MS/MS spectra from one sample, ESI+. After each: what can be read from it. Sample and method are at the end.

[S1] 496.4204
(57.0704 25) C4H9+; (69.0702 3); (71.0858 27) C5H11+; (73.0650 5) C4H9O+; (83.0857 4) C6H11+; (85.1013 18) C6H13+; (87.0441 3); (89.0597 100); (97.1012 5) C7H13+; (107.0703 2); (111.1168 3); (117.0910 3); (133.0860 44); (177.1122 11); (283.1747 7) C12H27O7+; (285.2786 4); (447.3471 3); (479.3942 6) C26H55O7+ loss of NH3
Result: Tentatively 3,6,9,12,15,18-Hexaoxadotriacontan-1-ol, CCCCCCCCCCCCCCOCCOCCOCCOCCOCCOCCO or a related isomer (C26H54O7, [M+NH4]+). Likely class: Organooxygen compounds. Retention 461 s.
Ranked candidates for C26H54O7 [M+NH4]+: 58% 3,6,9,12,15,18-Hexaoxadotriacontan-1-ol, CCCCCCCCCCCCCCOCCOCCOCCOCCOCCOCCO; 42% not listed

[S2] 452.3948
(57.0704 24) C4H9+; (69.0702 4); (71.0858 26) C5H11+; (73.0650 4) C4H9O+; (83.0856 4) C6H11+; (85.1013 18) C6H13+; (89.0597 100); (97.1012 5) C7H13+; (98.9842 13); (99.1168 2); (107.0703 2); (111.1169 3); (117.0909 2); (128.1070 3); (133.0859 47); (151.0964 3); (174.1126 8) C8H16NO3+; (177.1121 9); (195.1227 3); (239.1489 14) C10H23O6+; (285.2778 3); (435.3680 14) C24H51O6+ loss of NH3; (447.3467 2)
Result: Tentatively CCCCCCCCCCCCCCOCCOCCOCCOCCOCCO or a related isomer (C24H50O6, [M+NH4]+). Likely class: Organooxygen compounds. Retention 463 s.
Ranked candidates for C24H50O6 [M+NH4]+: 55% CCCCCCCCCCCCCCOCCOCCOCCOCCOCCO; 45% not listed

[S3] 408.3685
(57.0703 22) C4H9+; (69.0704 2); (71.0858 27) C5H11+; (81.0700 3); (85.1012 17) C6H13+; (89.0598 100); (95.0855 5) C7H11+; (97.1011 7) C7H13+; (107.0703 9) C4H11O3+; (107.0853 2); (109.1013 2); (111.1168 2); (133.0860 37); (151.0971 5) C6H15O4+; (177.1122 9); (195.1228 26) C8H19O5+; (293.2085 5); (349.2713 6); (391.3424 26) C22H47O5+ loss of NH3
Result: Tentatively 2-[2-[2-(2-tetradecoxyethoxy)ethoxy]ethoxy]ethanol, CCCCCCCCCCCCCCOCCOCCOCCOCCO or a related isomer (C22H46O5, [M+NH4]+). Retention 467 s.
Ranked candidates for C22H46O5 [M+NH4]+: 68% 2-[2-[2-(2-tetradecoxyethoxy)ethoxy]ethoxy]ethanol, CCCCCCCCCCCCCCOCCOCCOCCOCCO; 32% not listed

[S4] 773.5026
(57.0703 13) C4H9+; (59.0495 6) C3H7O+; (67.0546 14) C5H7+; (69.0703 6) C5H9+; (71.0494 6) C4H7O+; (71.0858 13) C5H11+; (73.0287 7) C3H5O2+; (79.0543 8) C6H7+; (81.0701 12) C6H9+; (85.1012 8) C6H13+; (87.0441 25) C4H7O2+; (89.0597 64) C4H9O2+; (91.0541 11) C7H7+; (93.0700 12) C7H9+; (95.0856 14) C7H11+; (103.0390 8) C4H7O3+; (105.0700 6) C8H9+; (107.0852 9) C8H11+; (109.1012 8) C8H13+; (119.0856 10) C9H11+; (121.0648 6) C8H9O+; (121.1012 10) C9H13+; (131.0703 6) C6H11O3+; (131.0855 8) C10H11+; (133.0858 34); (133.1010 9); (135.1168 9) C10H15+; (145.1013 6) C11H13+; (147.1168 6) C11H15+; (161.1328 6) C12H17+; (177.1121 8) C8H17O4+; (187.1485 5) C14H19+; (283.2628 11) C18H35O2+; (397.3477 5) C28H45O+; (447.3497 5); (773.5021 100) C39H74NaO13+ (precursor)
Result: Ion C39H74NaO13+, likely [M+Na]+ of C39H74O13; structure open. Another ion of the same compound would help confirm this. Retention 468 s.

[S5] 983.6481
(55.0548 12) C4H7+; (57.0703 13) C4H9+; (67.0546 24) C5H7+; (69.0703 8) C5H9+; (71.0858 18) C5H11+; (73.0651 6) C4H9O+; (79.0542 27) C6H7+; (81.0702 33) C6H9+; (85.1014 13) C6H13+; (87.0440 41) C4H7O2+; (89.0597 100) C4H9O2+; (91.0544 21) C7H7+; (93.0698 27) C7H9+; (95.0855 29) C7H11+; (105.0701 24) C8H9+; (107.0857 17) C8H11+; (109.1014 8) C8H13+; (117.0703 11) C9H9+; (119.0855 24) C9H11+; (121.0651 6) C8H9O+; (121.1014 19) C9H13+; (129.0700 7) C10H9+; (131.0853 26) C10H11+; (133.0859 49); (133.1012 17); (143.0854 7) C11H11+; (145.1015 21) C11H13+; (147.1168 6) C11H15+; (157.1013 6) C12H13+; (159.1168 7) C12H15+; (161.1322 6) C12H17+; (171.1169 6) C13H15+; (173.1331 7) C13H17+; (177.1121 13) C8H17O4+; (181.1016 6) C14H13+; (199.1476 6) C15H19+
Result: Ion C48H96NaO18+, likely [M+Na]+ of C48H96O18; structure open. Another ion of the same compound would help confirm this. Retention 468 s.

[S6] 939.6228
(57.0705 15) C4H9+; (67.0546 22) C5H7+; (69.0702 6) C5H9+; (71.0859 16) C5H11+; (73.0288 7) C3H5O2+; (73.0650 5) C4H9O+; (79.0544 19) C6H7+; (81.0702 18) C6H9+; (85.1014 18) C6H13+; (87.0441 56) C4H7O2+; (89.0597 100) C4H9O2+; (90.0630 5); (91.0544 23) C7H7+; (93.0700 27) C7H9+; (95.0856 26) C7H11+; (105.0701 15) C8H9+; (107.0852 8) C8H11+; (109.1012 14) C8H13+; (117.0700 15) C9H9+; (119.0857 18) C9H11+; (121.0648 7) C8H9O+; (121.1012 9) C9H13+; (131.0858 17) C10H11+; (133.0859 57); (133.1014 14); (145.1017 7) C11H13+; (147.0809 5) C10H11O+; (147.1170 6) C11H15+; (157.1009 6) C12H13+; (159.1170 7) C12H15+; (177.1121 16) C8H17O4+; (283.2633 5) C18H35O2+; (284.2672 5); (291.2312 5) C19H31O2+; (295.1634 5); (939.6264 58) C46H92NaO17+ (precursor)
Result: Tentatively CCCCCCCCCCCCCCCC(=O)OCCOCCOCCOCCOCCOCCOCCOCCOCCOCCOCCOCCOCCOCCOCCO or a related isomer (C46H92O17, [M+Na]+). Likely class: Fatty Acyls. Another ion of the same compound would help confirm this. Retention 468 s.

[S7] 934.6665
(57.0704 6) C4H9+; (67.0545 3); (71.0858 4); (73.0286 2); (73.0650 2); (81.0701 4) C6H9+; (85.1011 2); (87.0441 9) C4H7O2+; (89.0597 38) C4H9O2+; (91.0543 3); (93.0698 3); (95.0853 4) C7H11+; (117.0908 3); (131.0702 2); (131.0857 2); (133.0860 20); (171.1380 52) C10H19O2+; (172.1414 18); (173.1442 2); (177.1125 5) C8H17O4+; (199.1692 49) C12H23O2+; (200.1727 20); (201.1748 3); (283.2627 100) C18H35O2+; (284.2658 7); (447.3465 3)
Result: Ion C46H96NO17+, likely [M+NH4]+ of C46H92O17; structure open. Retention 470 s.
Ranked candidates for C46H92O17 [M+NH4]+: 43% CCCCCCCCCCCCCCCC(=O)OCCOCCOCCOCCOCCOCCOCCOCCOCCOCCOCCOCCOCCOCCOCCO; 57% not listed

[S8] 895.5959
(57.0703 13) C4H9+; (67.0545 32) C5H7+; (69.0705 6) C5H9+; (71.0859 7) C5H11+; (79.0545 26) C6H7+; (81.0701 36) C6H9+; (85.1013 5) C6H13+; (87.0441 27) C4H7O2+; (89.0597 78) C4H9O2+; (91.0542 23) C7H7+; (93.0700 30) C7H9+; (95.0855 34) C7H11+; (105.0700 16) C8H9+; (107.0857 16) C8H11+; (109.1014 15) C8H13+; (119.0858 17) C9H11+; (121.1013 21) C9H13+; (129.0698 6) C10H9+; (131.0853 8) C10H11+; (133.0859 39); (133.1015 20); (135.1171 17) C10H15+; (145.1016 20) C11H13+; (147.1166 12) C11H15+; (157.1016 5) C12H13+; (159.1173 8) C12H15+; (161.1329 7) C12H17+; (173.1325 7) C13H17+; (175.1477 6) C13H19+; (187.1487 6) C14H19+; (201.1643 7) C15H21+; (283.2646 7) C18H35O2+; (284.2671 8); (285.2700 5); (639.3531 8) C28H56NaO14+; (895.6002 100) C44H88NaO16+ (precursor)
Result: Tentatively CCCCCCCCCCCCCCCC(=O)OCCOCCOCCOCCOCCOCCOCCOCCOCCOCCOCCOCCOCCOCCO or a related isomer (C44H88O16, [M+Na]+). Another ion of the same compound would help confirm this. Retention 470 s.

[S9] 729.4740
(57.0703 3); (59.0496 2); (71.0858 2); (81.0700 2); (87.0441 6) C4H7O2+; (89.0597 9) C4H9O2+; (95.0856 2); (103.0390 30) C4H7O3+; (131.0703 5) C6H11O3+; (133.0859 5); (147.0651 3); (255.2317 10) C16H31O2+; (256.2351 2); (283.2627 100) C18H35O2+; (284.2660 29); (729.4757 8) C37H70NaO12+ (precursor)
Result: Ion C37H70NaO12+, likely [M+Na]+ of C37H70O12; structure open. Another ion of the same compound would help confirm this. Retention 471 s.

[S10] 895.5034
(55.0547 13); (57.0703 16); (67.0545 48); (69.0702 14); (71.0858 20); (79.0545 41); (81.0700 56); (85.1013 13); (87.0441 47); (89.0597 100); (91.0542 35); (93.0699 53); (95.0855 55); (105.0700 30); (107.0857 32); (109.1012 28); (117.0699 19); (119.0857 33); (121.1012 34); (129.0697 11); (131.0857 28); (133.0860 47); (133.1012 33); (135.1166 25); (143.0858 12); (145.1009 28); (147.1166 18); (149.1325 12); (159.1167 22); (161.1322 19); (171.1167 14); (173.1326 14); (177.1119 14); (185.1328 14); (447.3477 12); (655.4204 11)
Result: Fragments with one fitting formula: 173.1326 C13H17+, 171.1167 C13H15+, 161.1322 C12H17+, 159.1167 C12H15+, 149.1325 C11H17+, 147.1166 C11H15+, 145.1009 C11H13+, 143.0858 C11H11+, 135.1166 C10H15+, 131.0857 C10H11+, 129.0697 C10H9+, 121.1012 C9H13+, 119.0857 C9H11+, 117.0699 C9H9+, 109.1012 C8H13+, 107.0857 C8H11+, 105.0700 C8H9+, 95.0855 C7H11+, 93.0699 C7H9+, 91.0542 C7H7+, 89.0597 C4H9O2+, 87.0441 C4H7O2+, 85.1013 C6H13+, 81.0700 C6H9+, 79.0545 C6H7+, 71.0858 C5H11+, 69.0702 C5H9+, 67.0545 C5H7+, 57.0703 C4H9+, 55.0547 C4H7+. Retention 472 s.

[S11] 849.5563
(57.0703 15) C4H9+; (59.0496 16) C3H7O+; (67.0546 18) C5H7+; (69.0703 5) C5H9+; (71.0857 20) C5H11+; (73.0285 9) C3H5O2+; (79.0544 11) C6H7+; (81.0701 20) C6H9+; (85.1013 13) C6H13+; (87.0442 46) C4H7O2+; (89.0597 100) C4H9O2+; (91.0542 11) C7H7+; (93.0699 14) C7H9+; (95.0489 4) C6H7O+; (95.0855 20) C7H11+; (105.0698 16) C8H9+; (107.0854 12) C8H11+; (109.1011 11) C8H13+; (117.0698 11) C9H9+; (119.0855 15) C9H11+; (121.1011 12) C9H13+; (131.0855 13) C10H11+; (133.0860 47); (133.1016 8); (135.1171 4) C10H15+; (143.0857 5) C11H11+; (145.1012 11) C11H13+; (147.1169 5) C11H15+; (149.1317 5) C11H17+; (159.1169 10) C12H15+; (161.1320 5) C12H17+; (171.1163 4) C13H15+; (171.1380 10) C10H19O2+; (177.1121 15) C8H17O4+; (447.3492 10) C28H47O4+; (849.5563 42) C42H82NaO15+ (precursor)
Result: Tentatively CCCCCCCCCC(=O)OCCOCCOCCOCCOCCOCCOCCOCCOCCOCCOCCOCCOC(=O)CCCCCCC or a related isomer (C42H82O15, [M+Na]+). Another ion of the same compound would help confirm this. Retention 475 s.

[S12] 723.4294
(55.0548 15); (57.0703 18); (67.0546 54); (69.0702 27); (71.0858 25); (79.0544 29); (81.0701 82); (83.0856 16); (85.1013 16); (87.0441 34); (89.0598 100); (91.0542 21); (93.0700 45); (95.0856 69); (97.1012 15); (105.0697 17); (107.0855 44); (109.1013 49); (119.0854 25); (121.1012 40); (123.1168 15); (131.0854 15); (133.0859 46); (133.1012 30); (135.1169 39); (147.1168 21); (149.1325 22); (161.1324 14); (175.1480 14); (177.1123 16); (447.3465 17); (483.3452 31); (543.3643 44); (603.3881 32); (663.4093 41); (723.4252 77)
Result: Formula candidates: C39H63O12+, score 0.58. Top candidate: [M+H]+ of C39H62O12. Under C39H63O12+: main product ions: 663.4093 C37H59O10+, 603.3881 C35H55O8+, 483.3452 C31H47O4+, 447.3465 C28H47O4+, 177.1123 C8H17O4+, 175.1480 C13H19+, 161.1324 C12H17+, 149.1325 C11H17+, 147.1168 C11H15+, 135.1169 C10H15+, 131.0854 C10H11+, 123.1168 C9H15+, 121.1012 C9H13+, 119.0854 C9H11+, 109.1013 C8H13+, 107.0855 C8H11+, 105.0697 C8H9+, 97.1012 C7H13+, 95.0856 C7H11+, 93.0700 C7H9+, 91.0542 C7H7+, 89.0598 C4H9O2+, 87.0441 C4H7O2+, 85.1013 C6H13+, 83.0856 C6H11+, 81.0701 C6H9+, 79.0544 C6H7+, 71.0858 C5H11+, 69.0702 C5H9+, 67.0546 C5H7+, 57.0703 C4H9+, 55.0548 C4H7+. Neutral losses: C2H4O2 to 663.4093, C6H12O6 to 543.3643. Retention 476 s.

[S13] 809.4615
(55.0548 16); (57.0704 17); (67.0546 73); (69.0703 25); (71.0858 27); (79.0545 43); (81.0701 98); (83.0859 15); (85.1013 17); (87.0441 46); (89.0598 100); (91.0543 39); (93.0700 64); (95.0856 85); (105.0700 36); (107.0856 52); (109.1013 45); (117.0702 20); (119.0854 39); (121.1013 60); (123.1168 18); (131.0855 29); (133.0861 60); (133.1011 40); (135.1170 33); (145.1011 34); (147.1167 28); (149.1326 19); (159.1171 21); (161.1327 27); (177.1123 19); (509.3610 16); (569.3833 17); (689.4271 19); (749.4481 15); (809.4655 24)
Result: Fragments with one fitting formula: 161.1327 C12H17+, 159.1171 C12H15+, 149.1326 C11H17+, 147.1167 C11H15+, 145.1011 C11H13+, 135.1170 C10H15+, 131.0855 C10H11+, 123.1168 C9H15+, 121.1013 C9H13+, 119.0854 C9H11+, 117.0702 C9H9+, 109.1013 C8H13+, 107.0856 C8H11+, 105.0700 C8H9+, 95.0856 C7H11+, 93.0700 C7H9+, 91.0543 C7H7+, 89.0598 C4H9O2+, 87.0441 C4H7O2+, 85.1013 C6H13+, 83.0859 C6H11+, 81.0701 C6H9+, 79.0545 C6H7+, 71.0858 C5H11+, 69.0703 C5H9+, 67.0546 C5H7+, 57.0704 C4H9+, 55.0548 C4H7+. Retention 476 s.

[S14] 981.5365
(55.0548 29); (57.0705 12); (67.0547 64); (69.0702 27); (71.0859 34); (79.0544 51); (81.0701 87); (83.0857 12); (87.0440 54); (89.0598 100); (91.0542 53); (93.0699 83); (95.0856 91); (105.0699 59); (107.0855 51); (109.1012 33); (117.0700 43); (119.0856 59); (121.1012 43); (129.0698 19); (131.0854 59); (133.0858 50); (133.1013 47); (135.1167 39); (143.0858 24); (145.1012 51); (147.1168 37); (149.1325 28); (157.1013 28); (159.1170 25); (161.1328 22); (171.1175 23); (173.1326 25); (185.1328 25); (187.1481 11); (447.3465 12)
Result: Fragments with one fitting formula: 173.1326 C13H17+, 171.1175 C13H15+, 161.1328 C12H17+, 159.1170 C12H15+, 157.1013 C12H13+, 149.1325 C11H17+, 147.1168 C11H15+, 145.1012 C11H13+, 143.0858 C11H11+, 135.1167 C10H15+, 131.0854 C10H11+, 129.0698 C10H9+, 121.1012 C9H13+, 119.0856 C9H11+, 117.0700 C9H9+, 109.1012 C8H13+, 107.0855 C8H11+, 105.0699 C8H9+, 95.0856 C7H11+, 93.0699 C7H9+, 91.0542 C7H7+, 89.0598 C4H9O2+, 87.0440 C4H7O2+, 83.0857 C6H11+, 81.0701 C6H9+, 79.0544 C6H7+, 71.0859 C5H11+, 69.0702 C5H9+, 67.0547 C5H7+, 57.0705 C4H9+, 55.0548 C4H7+. Retention 477 s.

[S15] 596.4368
(57.0703 2); (69.0702 2); (71.0858 2); (73.0286 2); (83.0857 2); (87.0441 4) C4H7O2+; (89.0597 12) C4H9O2+; (103.0390 9) C4H7O3+; (131.0703 2); (133.0859 6); (177.1122 3); (255.2319 9) C16H31O2+; (283.2627 100) C18H35O2+; (284.2660 8)
Result: Tentatively CCCCCCCCCCCCCCCC(=O)OCCOCCOCCOCCOCCOCCOCC(=O)O or a related isomer (C30H58O10, [M+NH4]+). Another ion of the same compound would help confirm this. Retention 477 s.

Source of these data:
Species: Homo sapiens
Instrument: Q Exactive
Study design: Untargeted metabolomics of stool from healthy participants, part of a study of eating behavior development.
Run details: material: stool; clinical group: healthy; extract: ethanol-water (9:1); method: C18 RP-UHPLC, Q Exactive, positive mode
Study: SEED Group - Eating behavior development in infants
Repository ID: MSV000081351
